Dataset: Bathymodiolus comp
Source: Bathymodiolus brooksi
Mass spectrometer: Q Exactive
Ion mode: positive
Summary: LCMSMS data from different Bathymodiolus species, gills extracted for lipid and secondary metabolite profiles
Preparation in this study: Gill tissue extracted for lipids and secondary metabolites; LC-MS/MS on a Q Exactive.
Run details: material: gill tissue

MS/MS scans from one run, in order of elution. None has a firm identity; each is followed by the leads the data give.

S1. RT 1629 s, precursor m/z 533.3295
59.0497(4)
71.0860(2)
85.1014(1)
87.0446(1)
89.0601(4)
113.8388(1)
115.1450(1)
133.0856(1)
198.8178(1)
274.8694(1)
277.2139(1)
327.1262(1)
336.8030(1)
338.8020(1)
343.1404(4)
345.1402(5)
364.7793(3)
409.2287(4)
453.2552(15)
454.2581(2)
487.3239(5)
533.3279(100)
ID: Low-mass fragments fit 89.0601 C4H9O2+, 87.0446 C4H7O2+, 85.1014 C6H13+, 71.0860 C5H11+, 59.0497 C3H7O+.

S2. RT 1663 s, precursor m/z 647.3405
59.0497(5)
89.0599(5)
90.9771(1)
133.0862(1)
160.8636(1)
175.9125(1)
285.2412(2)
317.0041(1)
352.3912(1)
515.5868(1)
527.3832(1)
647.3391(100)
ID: Low-mass fragments fit 133.0862 C6H13O3+, 89.0599 C4H9O2+, 59.0497 C3H7O+.

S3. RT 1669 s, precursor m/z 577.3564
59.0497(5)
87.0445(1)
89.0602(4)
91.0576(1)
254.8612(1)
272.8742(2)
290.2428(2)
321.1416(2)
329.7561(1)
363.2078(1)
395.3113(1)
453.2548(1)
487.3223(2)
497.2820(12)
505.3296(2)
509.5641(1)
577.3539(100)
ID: Low-mass fragments fit 89.0602 C4H9O2+, 87.0445 C4H7O2+, 59.0497 C3H7O+.

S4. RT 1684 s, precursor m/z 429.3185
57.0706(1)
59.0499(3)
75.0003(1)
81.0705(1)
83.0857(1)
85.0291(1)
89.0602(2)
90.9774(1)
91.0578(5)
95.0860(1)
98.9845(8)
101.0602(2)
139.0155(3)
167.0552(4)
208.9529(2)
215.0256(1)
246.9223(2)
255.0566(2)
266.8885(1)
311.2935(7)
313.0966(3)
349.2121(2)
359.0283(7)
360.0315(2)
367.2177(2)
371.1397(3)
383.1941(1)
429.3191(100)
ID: Low-mass fragments fit 101.0602 C5H9O2+, 95.0860 C7H11+, 89.0602 C4H9O2+, 85.0291 C4H5O2+, 83.0857 C6H11+, 81.0705 C6H9+.

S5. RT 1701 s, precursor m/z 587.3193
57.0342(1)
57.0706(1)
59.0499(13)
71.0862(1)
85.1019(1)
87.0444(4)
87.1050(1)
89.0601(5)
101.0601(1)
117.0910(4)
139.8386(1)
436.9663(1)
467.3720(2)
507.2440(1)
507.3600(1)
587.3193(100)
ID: Low-mass fragments fit 117.0910 C6H13O2+, 101.0601 C5H9O2+, 89.0601 C4H9O2+, 87.0444 C4H7O2+, 85.1019 C6H13+, 71.0862 C5H11+.

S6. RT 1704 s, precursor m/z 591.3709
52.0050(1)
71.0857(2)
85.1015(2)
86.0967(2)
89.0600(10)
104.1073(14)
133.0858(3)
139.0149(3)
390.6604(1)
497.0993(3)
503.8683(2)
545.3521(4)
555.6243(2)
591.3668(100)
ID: Low-mass fragments fit 104.1073 C5H14NO+, 89.0600 C4H9O2+, 86.0967 C5H12N+, 85.1015 C6H13+, 71.0857 C5H11+.

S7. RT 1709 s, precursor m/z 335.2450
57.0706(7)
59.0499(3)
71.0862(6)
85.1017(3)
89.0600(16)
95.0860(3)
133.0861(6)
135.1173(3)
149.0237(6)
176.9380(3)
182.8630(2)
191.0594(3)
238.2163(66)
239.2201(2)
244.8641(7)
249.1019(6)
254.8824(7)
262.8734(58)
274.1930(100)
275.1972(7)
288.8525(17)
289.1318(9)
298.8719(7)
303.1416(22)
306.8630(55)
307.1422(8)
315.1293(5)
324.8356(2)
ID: Low-mass fragments fit 133.0861 C6H13O3+, 89.0600 C4H9O2+, 71.0862 C5H11+.

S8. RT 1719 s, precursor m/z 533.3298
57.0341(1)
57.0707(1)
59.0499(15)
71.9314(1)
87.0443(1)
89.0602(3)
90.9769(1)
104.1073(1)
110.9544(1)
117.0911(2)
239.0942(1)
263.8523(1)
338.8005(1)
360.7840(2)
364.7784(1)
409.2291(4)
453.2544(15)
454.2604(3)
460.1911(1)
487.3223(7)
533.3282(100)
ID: Low-mass fragments fit 117.0911 C6H13O2+, 104.1073 C5H14NO+, 89.0602 C4H9O2+, 87.0443 C4H7O2+, 57.0341 C3H5O+.

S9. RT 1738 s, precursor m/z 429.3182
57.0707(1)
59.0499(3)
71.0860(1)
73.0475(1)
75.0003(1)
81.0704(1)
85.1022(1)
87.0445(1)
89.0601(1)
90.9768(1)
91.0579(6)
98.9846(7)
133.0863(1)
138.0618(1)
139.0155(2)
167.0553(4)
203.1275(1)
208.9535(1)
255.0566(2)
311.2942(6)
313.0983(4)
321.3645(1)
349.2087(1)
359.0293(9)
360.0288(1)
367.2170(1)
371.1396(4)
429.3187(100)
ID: Low-mass fragments fit 133.0863 C6H13O3+, 89.0601 C4H9O2+, 87.0445 C4H7O2+, 81.0704 C6H9+, 71.0860 C5H11+.

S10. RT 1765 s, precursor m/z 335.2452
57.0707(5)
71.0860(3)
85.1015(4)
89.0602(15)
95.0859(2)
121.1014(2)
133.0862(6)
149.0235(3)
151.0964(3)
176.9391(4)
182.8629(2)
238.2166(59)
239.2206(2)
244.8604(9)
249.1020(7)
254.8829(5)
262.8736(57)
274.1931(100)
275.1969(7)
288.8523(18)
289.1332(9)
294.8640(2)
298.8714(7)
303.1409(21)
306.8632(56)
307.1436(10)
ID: Low-mass fragments fit 133.0862 C6H13O3+, 89.0602 C4H9O2+.

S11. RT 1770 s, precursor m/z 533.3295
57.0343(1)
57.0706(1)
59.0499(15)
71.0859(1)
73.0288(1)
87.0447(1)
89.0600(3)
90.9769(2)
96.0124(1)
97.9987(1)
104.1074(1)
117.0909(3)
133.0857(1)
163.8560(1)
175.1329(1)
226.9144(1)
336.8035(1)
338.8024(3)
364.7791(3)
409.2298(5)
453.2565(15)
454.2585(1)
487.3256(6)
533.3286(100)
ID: Mass differences fit CH2O2 to 487.3256. Low-mass fragments fit 117.0909 C6H13O2+, 89.0600 C4H9O2+, 87.0447 C4H7O2+, 73.0288 C3H5O2+, 71.0859 C5H11+.

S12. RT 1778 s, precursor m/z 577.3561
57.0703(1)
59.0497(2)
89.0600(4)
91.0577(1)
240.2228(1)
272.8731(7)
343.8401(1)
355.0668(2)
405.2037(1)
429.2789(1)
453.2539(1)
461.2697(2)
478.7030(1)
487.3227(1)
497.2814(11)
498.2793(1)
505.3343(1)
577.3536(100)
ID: Low-mass fragments fit 89.0600 C4H9O2+, 59.0497 C3H7O+, 57.0703 C4H9+.

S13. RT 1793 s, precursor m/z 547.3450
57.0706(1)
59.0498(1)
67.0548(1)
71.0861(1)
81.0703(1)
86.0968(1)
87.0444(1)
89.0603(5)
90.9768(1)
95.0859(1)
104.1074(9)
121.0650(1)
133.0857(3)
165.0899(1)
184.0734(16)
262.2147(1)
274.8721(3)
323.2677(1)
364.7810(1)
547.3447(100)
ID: Low-mass fragments fit 104.1074 C5H14NO+, 89.0603 C4H9O2+.

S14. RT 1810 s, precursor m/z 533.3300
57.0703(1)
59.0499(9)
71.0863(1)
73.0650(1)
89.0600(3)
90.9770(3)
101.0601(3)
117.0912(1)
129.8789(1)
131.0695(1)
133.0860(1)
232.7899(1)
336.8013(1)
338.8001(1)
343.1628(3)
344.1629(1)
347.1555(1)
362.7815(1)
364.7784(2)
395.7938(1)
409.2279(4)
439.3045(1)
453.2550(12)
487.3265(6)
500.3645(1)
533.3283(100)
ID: Mass differences fit CH2O2 to 487.3265. Low-mass fragments fit 133.0860 C6H13O3+, 117.0912 C6H13O2+, 101.0601 C5H9O2+, 89.0600 C4H9O2+, 73.0650 C4H9O+, 57.0703 C4H9+.

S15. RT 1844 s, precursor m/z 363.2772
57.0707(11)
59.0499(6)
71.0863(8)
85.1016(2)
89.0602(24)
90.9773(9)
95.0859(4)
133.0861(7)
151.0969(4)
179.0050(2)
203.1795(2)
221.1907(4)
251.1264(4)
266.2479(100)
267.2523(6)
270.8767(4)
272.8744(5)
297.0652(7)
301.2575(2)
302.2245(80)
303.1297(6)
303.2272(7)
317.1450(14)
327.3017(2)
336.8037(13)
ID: Low-mass fragments fit 133.0861 C6H13O3+, 89.0602 C4H9O2+.

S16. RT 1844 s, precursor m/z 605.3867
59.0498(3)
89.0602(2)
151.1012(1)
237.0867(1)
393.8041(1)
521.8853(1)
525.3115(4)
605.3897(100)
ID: Low-mass fragments fit 89.0602 C4H9O2+, 59.0498 C3H7O+.

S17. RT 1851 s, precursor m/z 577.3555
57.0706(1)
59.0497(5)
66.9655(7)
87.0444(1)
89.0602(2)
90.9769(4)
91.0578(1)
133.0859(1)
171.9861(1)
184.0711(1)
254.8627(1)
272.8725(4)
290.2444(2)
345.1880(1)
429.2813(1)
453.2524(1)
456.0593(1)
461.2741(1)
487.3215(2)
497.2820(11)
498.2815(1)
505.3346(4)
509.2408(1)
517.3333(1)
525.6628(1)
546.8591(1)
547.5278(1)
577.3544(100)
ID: Low-mass fragments fit 133.0859 C6H13O3+, 89.0602 C4H9O2+, 87.0444 C4H7O2+, 59.0497 C3H7O+.

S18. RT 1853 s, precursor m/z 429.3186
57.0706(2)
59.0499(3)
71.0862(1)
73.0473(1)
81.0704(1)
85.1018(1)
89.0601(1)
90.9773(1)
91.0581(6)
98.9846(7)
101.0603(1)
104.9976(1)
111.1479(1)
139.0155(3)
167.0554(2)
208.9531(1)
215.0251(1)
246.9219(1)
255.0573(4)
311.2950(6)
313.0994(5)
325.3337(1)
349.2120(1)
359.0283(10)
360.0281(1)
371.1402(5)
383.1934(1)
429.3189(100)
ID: Low-mass fragments fit 101.0603 C5H9O2+, 89.0601 C4H9O2+, 85.1018 C6H13+, 81.0704 C6H9+, 71.0862 C5H11+.

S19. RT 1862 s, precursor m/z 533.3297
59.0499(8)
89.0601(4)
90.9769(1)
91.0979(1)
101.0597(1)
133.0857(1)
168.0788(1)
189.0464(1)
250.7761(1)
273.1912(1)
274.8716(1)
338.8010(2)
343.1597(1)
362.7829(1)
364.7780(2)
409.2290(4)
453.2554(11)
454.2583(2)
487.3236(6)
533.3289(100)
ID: Low-mass fragments fit 101.0597 C5H9O2+, 89.0601 C4H9O2+.
